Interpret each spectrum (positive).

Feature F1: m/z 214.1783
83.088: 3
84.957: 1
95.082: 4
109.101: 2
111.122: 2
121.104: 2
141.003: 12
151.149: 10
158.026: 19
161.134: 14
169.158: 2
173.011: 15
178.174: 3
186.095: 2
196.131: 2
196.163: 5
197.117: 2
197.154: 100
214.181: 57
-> Best ion formula, uncertain: C12H24NO2+. A better scan would help confirm this. Confidence 0.85. Retention 943 s.
Fragment ions: 214.181 = C12H24NO2+ (precursor); 197.154 = C12H21O2+; 161.134 = C12H17+; 151.149 = C11H19+

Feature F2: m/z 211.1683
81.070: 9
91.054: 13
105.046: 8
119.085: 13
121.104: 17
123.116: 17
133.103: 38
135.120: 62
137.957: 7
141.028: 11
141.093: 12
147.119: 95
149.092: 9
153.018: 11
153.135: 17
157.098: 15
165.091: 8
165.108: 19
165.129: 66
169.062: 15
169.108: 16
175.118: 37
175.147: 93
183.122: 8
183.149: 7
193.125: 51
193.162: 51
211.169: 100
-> C13H23O2+; most likely C13H22O2 as [M+H]+. No structure assigned. Confidence 0.77. Retention 958 s.
Fragment ions: 211.169 = C13H23O2+ (precursor); 175.147 = C13H19+; 165.129 = C11H17O+; 147.119 = C11H15+; 141.093 = C8H13O2+; 133.103 = C10H13+; 123.116 = C9H15+; 121.104 = C9H13+; 91.054 = C7H7+; 81.070 = C6H9+

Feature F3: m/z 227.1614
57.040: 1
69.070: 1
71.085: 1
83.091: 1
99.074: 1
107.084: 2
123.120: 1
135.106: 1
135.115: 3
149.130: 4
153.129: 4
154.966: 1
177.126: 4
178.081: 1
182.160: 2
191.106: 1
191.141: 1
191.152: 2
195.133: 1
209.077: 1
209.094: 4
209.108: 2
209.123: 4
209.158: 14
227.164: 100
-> Best ion formula, uncertain: C13H23O3+. A better scan would help confirm this. Retention 954 s.

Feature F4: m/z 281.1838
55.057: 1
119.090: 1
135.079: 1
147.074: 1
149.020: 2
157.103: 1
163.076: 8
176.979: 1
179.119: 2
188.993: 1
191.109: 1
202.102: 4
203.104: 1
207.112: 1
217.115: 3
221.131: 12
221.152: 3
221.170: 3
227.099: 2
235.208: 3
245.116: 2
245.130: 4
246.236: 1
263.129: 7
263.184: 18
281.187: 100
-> Best ion formula, uncertain: C15H25N2O3+. A better scan would help confirm this. Retention 944 s.

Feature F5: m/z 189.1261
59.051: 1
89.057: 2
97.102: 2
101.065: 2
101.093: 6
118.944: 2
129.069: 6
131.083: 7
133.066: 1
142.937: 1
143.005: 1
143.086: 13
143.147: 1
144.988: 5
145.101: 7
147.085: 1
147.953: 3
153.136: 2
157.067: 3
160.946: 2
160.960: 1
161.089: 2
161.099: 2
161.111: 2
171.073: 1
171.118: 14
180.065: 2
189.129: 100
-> Best ion formula, uncertain: C13H17O+. Confidence 0.59. Retention 949 s.
Fragment ions: 189.129 = C13H17O+ (precursor); 171.118 = C13H15+; 161.099 = C11H13O+; 145.101 = C11H13+; 143.086 = C11H11+; 133.066 = C9H9O+; 129.069 = C10H9+; 97.102 = C7H13+; 59.051 = C3H7O+

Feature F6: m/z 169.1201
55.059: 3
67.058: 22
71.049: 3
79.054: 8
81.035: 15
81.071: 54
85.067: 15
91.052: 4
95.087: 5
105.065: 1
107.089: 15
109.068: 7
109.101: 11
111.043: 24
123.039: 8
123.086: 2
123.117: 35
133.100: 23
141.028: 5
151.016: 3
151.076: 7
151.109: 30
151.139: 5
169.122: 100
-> Composition C10H17O2+; not identified further. A better scan would help confirm this. Confidence 0.92. Retention 956 s.
Fragment ions: 169.122 = C10H17O2+ (precursor); 133.100 = C10H13+; 123.117 = C9H15+; 111.043 = C6H7O2+; 109.101 = C8H13+; 95.087 = C7H11+; 85.067 = C5H9O+; 81.071 = C6H9+; 81.035 = C5H5O+; 79.054 = C6H7+; 71.049 = C4H7O+

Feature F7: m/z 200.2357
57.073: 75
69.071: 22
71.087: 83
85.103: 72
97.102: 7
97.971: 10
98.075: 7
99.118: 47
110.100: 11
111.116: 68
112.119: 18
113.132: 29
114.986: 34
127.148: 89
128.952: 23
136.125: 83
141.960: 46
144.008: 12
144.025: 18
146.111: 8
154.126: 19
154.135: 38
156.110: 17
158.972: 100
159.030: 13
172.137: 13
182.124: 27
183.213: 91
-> Best ion formula, uncertain: C13H30N+. Retention 950 s.

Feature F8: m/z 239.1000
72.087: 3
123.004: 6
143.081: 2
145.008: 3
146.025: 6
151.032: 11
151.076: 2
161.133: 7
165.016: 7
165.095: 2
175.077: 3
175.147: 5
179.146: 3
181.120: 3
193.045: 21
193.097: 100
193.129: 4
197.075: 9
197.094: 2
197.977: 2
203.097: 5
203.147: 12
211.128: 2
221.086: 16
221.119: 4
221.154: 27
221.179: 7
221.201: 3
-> Best ion formula, uncertain: C11H15N2O4+. Confidence 0.59. Retention 949 s.
Fragment ions: 193.097 = C10H13N2O2+
Candidates for C11H14N2O4 [M+H]+, with the chance of each: CC(C)C(NC(=O)c1ccc[nH]c1=O)C(=O)O, p=0.35; none of these, p=0.65

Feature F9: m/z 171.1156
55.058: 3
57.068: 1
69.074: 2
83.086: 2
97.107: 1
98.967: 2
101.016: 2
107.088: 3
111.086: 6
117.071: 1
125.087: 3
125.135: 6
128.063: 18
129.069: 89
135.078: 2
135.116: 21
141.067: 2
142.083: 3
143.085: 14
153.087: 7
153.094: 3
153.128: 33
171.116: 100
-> Best ion formula, uncertain: C13H15+. Another ion of the same compound would help confirm this. Confidence 0.61. Retention 949 s.
Fragment ions: 171.116 = C13H15+ (precursor); 143.085 = C11H11+; 129.069 = C10H9+

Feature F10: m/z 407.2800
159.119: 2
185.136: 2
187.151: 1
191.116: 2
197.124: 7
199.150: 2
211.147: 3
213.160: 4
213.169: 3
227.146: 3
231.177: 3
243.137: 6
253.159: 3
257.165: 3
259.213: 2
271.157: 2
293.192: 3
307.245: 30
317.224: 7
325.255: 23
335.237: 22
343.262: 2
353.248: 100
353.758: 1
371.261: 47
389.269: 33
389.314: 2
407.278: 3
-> Tentatively 3-alpha-7-beta-12-keto, CC(CCC(=O)O)C1CCC2C3C(O)CC4CC(O)CCC4(C)C3CC(=O)C12C (C24H38O5, [M+H]+). Likely class: Steroids and steroid derivatives. Confidence 0.52. Retention 953 s.
Fragment ions: 407.278 = C24H39O5+ (precursor); 389.269 = C24H37O4+; 371.261 = C24H35O3+; 353.248 = C24H33O2+; 335.237 = C24H31O+; 325.255 = C23H33O+; 307.245 = C23H31+
Candidates for C24H38O5 [M+H]+, with the chance of each: 3-alpha-7-beta-12-keto, CC(CCC(=O)O)C1CCC2C3C(O)CC4CC(O)CCC4(C)C3CC(=O)C12C, p=0.52; 3alpha,12beta-Dihydroxy-11-oxo-5beta-cholan-24-oic Acid, CC(CCC(=O)O)C1CCC2C3CCC4CC(O)CCC4(C)C3C(=O)C(O)C12C, p=0.04; 3alpha,9alpha-Dihydroxy-11-oxo-5beta-cholan-24-oic Acid, CC(CCC(=O)O)C1CCC2C3CCC4CC(O)CCC4(C)C3(O)C(=O)CC12C, p=0.03; CC(CCC(=O)O)C1CCC2C3C(O)C(=O)C4CC(O)CCC4(C)C3CCC12C, p=0.03; none of these, p=0.38

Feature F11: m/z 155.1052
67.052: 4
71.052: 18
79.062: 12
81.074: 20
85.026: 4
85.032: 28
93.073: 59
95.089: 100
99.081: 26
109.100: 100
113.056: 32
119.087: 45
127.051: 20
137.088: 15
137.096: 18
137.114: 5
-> Best ion formula, uncertain: C9H15O2+. A better scan would help confirm this. Retention 952 s.

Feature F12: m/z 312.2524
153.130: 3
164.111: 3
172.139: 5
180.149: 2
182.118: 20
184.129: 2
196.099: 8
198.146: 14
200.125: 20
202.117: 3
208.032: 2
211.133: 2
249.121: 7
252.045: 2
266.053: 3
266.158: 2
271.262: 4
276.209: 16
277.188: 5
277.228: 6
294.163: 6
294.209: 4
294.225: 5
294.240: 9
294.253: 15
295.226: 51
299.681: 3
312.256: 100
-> Best ion formula, uncertain: C18H34NO3+. Retention 945 s.

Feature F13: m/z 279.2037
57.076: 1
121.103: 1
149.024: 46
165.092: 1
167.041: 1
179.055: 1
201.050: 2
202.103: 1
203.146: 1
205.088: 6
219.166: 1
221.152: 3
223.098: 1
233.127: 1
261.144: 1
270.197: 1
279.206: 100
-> Composition C14H28N2NaO2+; not identified further. Another ion of the same compound would help confirm this. Retention 950 s.

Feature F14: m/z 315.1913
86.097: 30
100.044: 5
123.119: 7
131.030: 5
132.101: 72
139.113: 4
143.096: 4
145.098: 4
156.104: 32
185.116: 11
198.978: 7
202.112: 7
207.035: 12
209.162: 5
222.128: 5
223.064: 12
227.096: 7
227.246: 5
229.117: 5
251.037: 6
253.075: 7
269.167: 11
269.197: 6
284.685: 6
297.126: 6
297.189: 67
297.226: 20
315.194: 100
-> Best ion formula, uncertain: C15H27N2O5+. A better scan would help confirm this. Confidence 0.76. Retention 954 s.
Fragment ions: 315.194 = C15H27N2O5+ (precursor); 229.117 = C10H17N2O4+; 185.116 = C10H17O3+; 156.104 = C8H14NO2+; 145.098 = C6H13N2O2+; 139.113 = C9H15O+; 132.101 = C6H14NO2+; 123.119 = C9H15+; 86.097 = C5H12N+

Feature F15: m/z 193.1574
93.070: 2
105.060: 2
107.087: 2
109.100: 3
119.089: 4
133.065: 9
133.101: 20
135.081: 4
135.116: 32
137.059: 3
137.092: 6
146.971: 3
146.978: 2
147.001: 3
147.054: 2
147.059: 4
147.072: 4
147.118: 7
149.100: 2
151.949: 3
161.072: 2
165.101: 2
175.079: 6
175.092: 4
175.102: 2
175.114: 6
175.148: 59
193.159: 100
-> C13H21O+; most likely C13H20O as [M+H]+. No structure assigned. A better scan would help confirm this. Confidence 0.73. Retention 955 s.
Fragment ions: 193.159 = C13H21O+ (precursor); 175.148 = C13H19+; 147.118 = C11H15+; 135.116 = C10H15+; 135.081 = C9H11O+; 133.101 = C10H13+; 109.100 = C8H13+
Candidates for C13H20O [M+H]+, with the chance of each: beta-ionone, CC(=O)C=CC1=C(C)CCCC1(C)C, p=0.16; Ionone, CC(=O)C=CC1C(C)=CCCC1(C)C, p=0.09; 4-(4,6,6-trimethylcyclohex-3-en-1-yl)but-3-en-2-one, CC(=O)C=CC1CC=C(C)CC1(C)C, p=0.06; 4-(2,6,6-trimethylcyclohex-2-en-1-ylidene)butan-2-one, CC(=O)CC=C1C(C)=CCCC1(C)C, p=0.05; Cycloionone, CC1=CC=C2C(C)(C)CCCC2(C)O1, p=0.03; none of these, p=0.61

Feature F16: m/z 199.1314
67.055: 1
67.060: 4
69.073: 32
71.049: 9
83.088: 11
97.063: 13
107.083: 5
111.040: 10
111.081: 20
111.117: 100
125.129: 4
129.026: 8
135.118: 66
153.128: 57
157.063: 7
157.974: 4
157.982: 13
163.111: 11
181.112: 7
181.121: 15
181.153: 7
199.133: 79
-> C11H19O3+; most likely C11H18O3 as [M+H]+. No structure assigned. Confidence 0.86. Retention 952 s.
Fragment ions: 199.133 = C11H19O3+ (precursor); 163.111 = C11H15O+; 153.128 = C10H17O+; 135.118 = C10H15+; 111.117 = C8H15+; 111.081 = C7H11O+; 71.049 = C4H7O+

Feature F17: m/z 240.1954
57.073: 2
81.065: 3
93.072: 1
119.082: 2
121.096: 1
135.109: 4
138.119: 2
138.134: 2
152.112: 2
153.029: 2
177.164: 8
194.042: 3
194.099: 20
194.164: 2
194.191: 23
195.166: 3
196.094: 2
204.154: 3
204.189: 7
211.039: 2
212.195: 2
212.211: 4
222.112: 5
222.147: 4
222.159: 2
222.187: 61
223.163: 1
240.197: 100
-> Best ion formula, uncertain: C14H26NO2+. Confidence 0.89. Retention 950 s.
Fragment ions: 240.197 = C14H26NO2+ (precursor); 222.187 = C14H24NO+; 194.191 = C13H24N+; 177.164 = C13H21+

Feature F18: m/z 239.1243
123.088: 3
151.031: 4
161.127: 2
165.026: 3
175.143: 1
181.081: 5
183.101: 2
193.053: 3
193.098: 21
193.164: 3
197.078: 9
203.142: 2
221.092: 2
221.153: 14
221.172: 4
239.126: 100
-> Composition C11H20NaO4+; not identified further. Another ion of the same compound would help confirm this. Retention 952 s.

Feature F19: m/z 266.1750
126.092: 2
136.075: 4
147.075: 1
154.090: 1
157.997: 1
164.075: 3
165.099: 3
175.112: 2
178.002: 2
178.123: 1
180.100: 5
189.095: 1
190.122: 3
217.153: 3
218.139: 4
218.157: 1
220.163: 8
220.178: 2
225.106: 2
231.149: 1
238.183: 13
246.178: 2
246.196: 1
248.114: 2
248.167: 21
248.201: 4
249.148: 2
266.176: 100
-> Best ion formula, uncertain: C15H24NO3+. Confidence 0.61. Retention 951 s.
Fragment ions: 266.176 = C15H24NO3+ (precursor); 249.148 = C15H21O3+; 248.167 = C15H22NO2+; 238.183 = C14H24NO2+; 218.157 = C14H20NO+; 190.122 = C12H16NO+; 178.123 = C11H16NO+; 175.112 = C12H15O+; 136.075 = C8H10NO+; 126.092 = C7H12NO+

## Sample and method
Instrument: TripleTOF 5600
Sample: run type: medium control; material: culture medium; treatment: 1 M NaCl (optimal); method: TripleTOF 5600+ positive, Phenyl-Hexyl nanoLC
Project: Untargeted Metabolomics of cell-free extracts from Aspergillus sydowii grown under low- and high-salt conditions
